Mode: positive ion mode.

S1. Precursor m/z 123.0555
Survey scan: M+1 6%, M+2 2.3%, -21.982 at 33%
  123.056 (999) C6H7N2O+ precursor
  80.050 (58) C5H6N+ loss of HNCO
  96.045 (17) C5H6NO+ loss of HCN
  105.074 (14)
  82.053 (9)
  106.029 (6) C6H4NO+ loss of NH3
  81.070 (6)
Assignment: [M+H]+ of C6H6N2O; a weak lead is Nicotinamide, NC(=O)c1cccnc1 or something close to it. RT = 1 s Energy setting: 35.
Structure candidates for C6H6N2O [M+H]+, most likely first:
  Nicotinamide, NC(=O)c1cccnc1 (45%)
  Isonicotinamide, NC(=O)c1ccncc1 (3%)
  not listed (52%)

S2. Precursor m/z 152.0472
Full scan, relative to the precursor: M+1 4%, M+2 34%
  152.047 (999) C6H11KNO+ precursor
  58.066 (120) C3H8N+ loss of C3H3KO
  59.074 (98)
  134.060 (18)
  111.056 (16)
  135.055 (14)
  134.097 (8)
  111.067 (8)
  111.092 (6)
  124.075 (6)
  124.088 (6)
  147.895 (5)
Assignment: Tentatively Caprolactam, OC1=NCCCCC1 (C6H11NO, [M+K]+). Another ion of the same compound would help confirm this. RT = 7 s Energy setting: 35.

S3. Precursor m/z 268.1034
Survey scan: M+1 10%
  136.062 (999) C4H10NO4+
Assignment: Best ion formula, uncertain: C9H18NO8+. This spectrum alone may not be enough to confirm it. RT = 15 s Energy setting: 35.

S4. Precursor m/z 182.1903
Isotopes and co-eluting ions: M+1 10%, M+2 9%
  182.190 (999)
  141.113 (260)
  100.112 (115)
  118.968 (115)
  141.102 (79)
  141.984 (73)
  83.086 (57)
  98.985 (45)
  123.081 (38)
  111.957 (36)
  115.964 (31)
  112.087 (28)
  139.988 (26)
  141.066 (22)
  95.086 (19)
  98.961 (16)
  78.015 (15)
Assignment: Best ion formula, uncertain: C12H24N+. RT = 18 s Energy setting: 35.

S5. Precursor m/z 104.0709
  58.066 (999) C3H8N+ loss of CH2O2
  104.071 (604) C4H10NO2+ precursor
  60.082 (470) C3H10N+ loss of CO2
  86.061 (262) C4H8NO+ loss of H2O
  87.045 (63) C4H7O2+ loss of NH3
  56.050 (38)
Assignment: Ion C4H10NO2+, likely [M+H]+ of C4H9NO2; structure open. The spectrum may be mixed. RT = 34 s Energy setting: 35.

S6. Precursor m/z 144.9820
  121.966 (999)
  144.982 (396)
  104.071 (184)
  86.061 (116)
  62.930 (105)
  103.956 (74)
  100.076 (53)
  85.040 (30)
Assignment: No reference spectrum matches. No formula scored well. RT = 40 s Energy setting: 35.

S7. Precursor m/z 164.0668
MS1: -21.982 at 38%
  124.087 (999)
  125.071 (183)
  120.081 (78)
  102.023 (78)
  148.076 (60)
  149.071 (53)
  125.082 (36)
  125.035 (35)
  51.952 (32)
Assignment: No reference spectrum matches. No formula scored well. RT = 46 s Energy setting: 35.

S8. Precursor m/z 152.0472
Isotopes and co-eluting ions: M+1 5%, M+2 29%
  152.047 (999) C6H11KNO+ precursor
  58.066 (110) C3H8N+ loss of C3H3KO
  59.074 (102)
  111.056 (19)
  134.060 (18)
  135.055 (12)
  111.092 (11)
  134.096 (10)
  124.087 (10)
  111.067 (7)
  107.074 (6)
  95.056 (5)
Assignment: Best ion formula, uncertain: C6H11KNO+. Another ion of the same compound would help confirm this. RT = 52 s Energy setting: 35.

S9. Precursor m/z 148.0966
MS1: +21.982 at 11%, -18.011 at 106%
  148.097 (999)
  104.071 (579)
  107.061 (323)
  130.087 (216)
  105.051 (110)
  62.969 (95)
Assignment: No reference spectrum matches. No formula scored well. Precursor loses H2O to 130.087. Small ions: 104.071 C4H10NO2+. RT = 60 s Energy setting: 35.

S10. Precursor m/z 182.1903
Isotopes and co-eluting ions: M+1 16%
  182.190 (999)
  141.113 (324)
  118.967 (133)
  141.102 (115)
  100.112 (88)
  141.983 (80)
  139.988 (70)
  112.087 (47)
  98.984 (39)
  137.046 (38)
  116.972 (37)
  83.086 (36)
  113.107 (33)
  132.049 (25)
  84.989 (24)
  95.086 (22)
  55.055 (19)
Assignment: Best ion formula, uncertain: C12H24N+. RT = 62 s Energy setting: 35.

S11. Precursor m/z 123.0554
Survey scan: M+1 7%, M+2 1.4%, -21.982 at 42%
  123.056 (999) C6H7N2O+ precursor
  80.050 (62) C5H6N+ loss of HNCO
  96.045 (29) C5H6NO+ loss of HCN
  105.074 (13)
  82.053 (11)
Assignment: [M+H]+ of C6H6N2O; a weak lead is Nicotinamide, NC(=O)c1cccnc1 or something close to it. Class: Pyridines and derivatives. RT = 66 s Energy setting: 35.
Structure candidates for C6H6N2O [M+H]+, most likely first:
  Nicotinamide, NC(=O)c1cccnc1 (45%)
  Isonicotinamide, NC(=O)c1ccncc1 (3%)
  not listed (52%)

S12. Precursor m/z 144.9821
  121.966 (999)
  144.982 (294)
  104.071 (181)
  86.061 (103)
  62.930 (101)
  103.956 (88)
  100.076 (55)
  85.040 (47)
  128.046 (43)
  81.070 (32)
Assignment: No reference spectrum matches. No formula scored well. RT = 78 s Energy setting: 35.

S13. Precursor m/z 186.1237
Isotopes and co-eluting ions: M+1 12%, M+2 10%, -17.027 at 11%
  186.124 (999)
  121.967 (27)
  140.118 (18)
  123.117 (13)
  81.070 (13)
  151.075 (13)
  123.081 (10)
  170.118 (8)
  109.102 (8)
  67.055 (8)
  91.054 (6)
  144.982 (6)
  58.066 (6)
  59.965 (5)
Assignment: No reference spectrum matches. No formula scored well. Precursor loses CH2O2 to 140.118. Small ions: 140.118 C7H14N3+, 123.117 C9H15+, 109.102 C8H13+, 91.054 C7H7+, 81.070 C6H9+, 67.055 C5H7+, 58.066 C3H8N+. Commonly read as 91.054 (benzyl or tropylium), though other structures fit. RT = 79 s Energy setting: 35.

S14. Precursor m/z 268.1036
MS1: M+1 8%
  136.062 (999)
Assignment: Best ion formula, uncertain: C10H14N5O4+. RT = 80 s Energy setting: 35.
Structure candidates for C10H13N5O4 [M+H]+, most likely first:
  Adenosine, Nc1ncnc2c1ncn2C1OC(CO)C(O)C1O (30%)
  not listed (70%)

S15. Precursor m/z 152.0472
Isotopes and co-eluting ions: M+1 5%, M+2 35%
  152.047 (999) C6H11KNO+ precursor
  58.066 (97) C3H8N+ loss of C3H3KO
  59.074 (95)
  134.060 (20)
  124.087 (14)
  134.097 (13)
  111.056 (10)
  135.055 (9)
  111.067 (7)
  94.066 (6) C6H8N+ loss of H3KO
  110.071 (6)
Assignment: Tentatively Caprolactam, OC1=NCCCCC1 (C6H11NO, [M+K]+). Another ion of the same compound would help confirm this. RT = 95 s Energy setting: 35.

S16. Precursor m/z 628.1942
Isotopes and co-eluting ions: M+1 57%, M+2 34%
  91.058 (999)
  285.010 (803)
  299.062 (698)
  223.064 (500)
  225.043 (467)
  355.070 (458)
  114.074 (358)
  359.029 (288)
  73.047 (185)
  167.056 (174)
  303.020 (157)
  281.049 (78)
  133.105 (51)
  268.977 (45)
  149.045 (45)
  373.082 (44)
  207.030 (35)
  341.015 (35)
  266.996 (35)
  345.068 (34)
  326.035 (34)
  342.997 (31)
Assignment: Likely siloxane background ion. RT = 97 s Energy setting: 35.

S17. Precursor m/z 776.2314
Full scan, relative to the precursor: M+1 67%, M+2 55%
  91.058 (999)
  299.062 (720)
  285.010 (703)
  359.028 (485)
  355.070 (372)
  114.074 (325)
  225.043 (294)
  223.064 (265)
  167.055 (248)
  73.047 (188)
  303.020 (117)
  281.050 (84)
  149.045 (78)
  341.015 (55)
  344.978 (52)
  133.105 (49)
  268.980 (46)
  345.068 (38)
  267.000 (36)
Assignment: Likely siloxane background ion. RT = 99 s Energy setting: 35.

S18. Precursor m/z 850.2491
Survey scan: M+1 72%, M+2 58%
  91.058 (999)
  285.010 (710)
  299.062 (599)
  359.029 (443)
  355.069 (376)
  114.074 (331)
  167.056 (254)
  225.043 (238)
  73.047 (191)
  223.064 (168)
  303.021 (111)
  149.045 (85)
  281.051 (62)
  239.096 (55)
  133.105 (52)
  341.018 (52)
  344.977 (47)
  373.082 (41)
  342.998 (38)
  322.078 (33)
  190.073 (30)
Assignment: Likely siloxane background ion. RT = 107 s Energy setting: 35.

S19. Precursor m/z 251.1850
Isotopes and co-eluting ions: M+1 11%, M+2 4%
  59.050 (999) C3H7O+
  117.091 (116) C6H13O2+
  210.041 (85)
  101.097 (51) C6H13O+
  241.988 (40)
Assignment: Tentatively Tetrapropylene glycol, CC(O)COC(C)COC(C)COC(C)CO (C12H26O5, [M+H]+). Class: Organooxygen compounds. RT = 107 s Energy setting: 35.
Structure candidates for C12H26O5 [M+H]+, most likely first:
  Tetrapropylene glycol, CC(O)COC(C)COC(C)COC(C)CO (51%)
  CC(O)COCC(C)OC(C)COCC(C)O (7%)
  1-[2-[2-(2-hydroxypropoxy)propoxy]propoxy]propan-2-ol, CC(O)COCC(C)OCC(C)OCC(C)O (6%)
  3-[3-[3-(3-hydroxypropoxy)propoxy]propoxy]propan-1-ol, OCCCOCCCOCCCOCCCO (4%)
  not listed (32%)

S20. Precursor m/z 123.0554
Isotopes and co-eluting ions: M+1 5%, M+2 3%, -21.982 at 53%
  123.056 (999) C6H7N2O+ precursor
  80.050 (67) C5H6N+ loss of HNCO
  96.045 (25) C5H6NO+ loss of HCN
  81.070 (22)
  82.053 (17)
  95.086 (13)
  67.055 (13) C5H7+ loss of CN2O
  106.029 (9) C6H4NO+ loss of NH3
  105.074 (8)
Assignment: [M+H]+ of C6H6N2O; a weak lead is Nicotinamide, NC(=O)c1cccnc1 or something close to it. Class: Pyridines and derivatives. RT = 109 s Energy setting: 35.
Structure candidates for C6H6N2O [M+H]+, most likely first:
  Nicotinamide, NC(=O)c1cccnc1 (43%)
  Isonicotinamide, NC(=O)c1ccncc1 (3%)
  not listed (54%)

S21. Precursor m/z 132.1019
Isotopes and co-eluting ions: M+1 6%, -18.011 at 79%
  86.097 (999) C5H12N+ loss of CH2O2
  132.102 (106) C6H14NO2+ precursor
  91.055 (45)
Assignment: [M+H]+ of C6H13NO2; a weak lead is Isoleucine, CCC(C)C(N)C(=O)O or something close to it. RT = 115 s Energy setting: 35.
Structure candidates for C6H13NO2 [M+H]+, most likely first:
  Isoleucine, CCC(C)C(N)C(=O)O (26%)
  Leucine, CC(C)CC(N)C(=O)O (9%)
  Norleucine, CCCCC(N)C(=O)O (3%)
  not listed (62%)

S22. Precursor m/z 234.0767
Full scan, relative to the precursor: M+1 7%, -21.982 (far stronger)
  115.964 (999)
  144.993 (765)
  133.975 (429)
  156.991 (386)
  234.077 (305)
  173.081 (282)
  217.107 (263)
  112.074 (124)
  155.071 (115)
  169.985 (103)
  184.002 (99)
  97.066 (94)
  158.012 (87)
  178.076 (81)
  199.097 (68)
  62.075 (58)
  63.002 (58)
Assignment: Composition C7H17NNaO4S+; not identified further. Another ion of the same compound would help confirm this. Some main peaks are unassigned, so the spectrum may be mixed. RT = 123 s Energy setting: 35.

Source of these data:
Sample metadata: blank injection
